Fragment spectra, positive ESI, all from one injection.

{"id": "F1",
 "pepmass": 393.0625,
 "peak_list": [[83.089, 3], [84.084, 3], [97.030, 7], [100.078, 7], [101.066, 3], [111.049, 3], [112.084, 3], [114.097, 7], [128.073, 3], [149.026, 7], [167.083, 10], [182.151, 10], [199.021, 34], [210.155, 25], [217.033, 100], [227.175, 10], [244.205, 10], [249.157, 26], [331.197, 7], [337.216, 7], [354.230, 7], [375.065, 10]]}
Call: [M+Na]+ of C12H18O13; a weak lead is Digalacturonate, O=C(O)C1OC(OC2C(C(=O)O)OC(O)C(O)C2O)C(O)C(O)C1O or something close to it. Elutes at 7.4 min.

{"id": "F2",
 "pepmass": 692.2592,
 "peak_list": [[86.096, 25, "C5H12N+"], [126.061, 50], [138.056, 25, "C7H8NO2+"], [168.069, 50], [186.079, 25, "C8H12NO4+"], [204.086, 100], [222.101, 100, "C8H16NO6+"], [229.077, 25], [265.096, 25, "C10H17O8+"], [350.016, 25, "C14H8NO10+"], [366.143, 75, "C14H24NO10+"], [384.151, 75, "C14H26NO11+"], [429.161, 21, "C16H29O13+"], [452.144, 25, "C17H26NO13+"], [457.115, 21], [479.215, 25, "C21H35O12+"], [499.215, 25], [512.197, 25], [528.174, 25, "C23H30NO13+"], [530.204, 25], [616.365, 25], [674.238, 50]]}
Call: [M+H]+ of C26H45NO20; a weak lead is CC(=O)NC1C(O)OC(CO)C(O)C1OC1OC(CO)C(O)C(O)C1OC1OC(C)C(O)C(O)C1OC1OC(CO)C(O)C(O)C1O or something close to it. Elutes at 7.4 min.
Structure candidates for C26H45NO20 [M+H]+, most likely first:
  CC(=O)NC1C(O)OC(CO)C(O)C1OC1OC(CO)C(O)C(O)C1OC1OC(C)C(O)C(O)C1OC1OC(CO)C(O)C(O)C1O (0.07)
  alpha-Galp-(1->3)-[alpha-Fucp-(1->2)]-Galp-(1->3)-GalpNAc, CC(=O)NC1C(O)OC(CO)C(O)C1OC1OC(CO)C(O)C(OC2OC(CO)C(O)C(O)C2O)C1OC1OC(C)C(O)C(O)C1O (0.05)
  not listed (0.88)

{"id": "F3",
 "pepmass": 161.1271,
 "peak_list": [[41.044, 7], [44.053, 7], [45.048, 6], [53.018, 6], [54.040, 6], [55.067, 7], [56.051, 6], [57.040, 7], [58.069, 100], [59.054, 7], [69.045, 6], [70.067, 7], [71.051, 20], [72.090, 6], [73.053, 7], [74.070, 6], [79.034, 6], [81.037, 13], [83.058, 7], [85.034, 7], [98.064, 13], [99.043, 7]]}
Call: No formula scored well. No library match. Elutes at 7.5 min.

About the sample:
Organism: Haliotis discus hannai
Acquired on: ABI Sciex 5600 TripleTOF
Material: hepatopancreas
Treatment: 31 °C acute heat for 3 hours
Method: positive ion mode, HILIC
Acclimation: 30 °C for 62 days
This injection: chromatography: HILIC; Acquity UPLC BEH Amide (100 x 2.1mm, 1.7µm); heat exposure: group H exposure to 31°C for 3hours
Study: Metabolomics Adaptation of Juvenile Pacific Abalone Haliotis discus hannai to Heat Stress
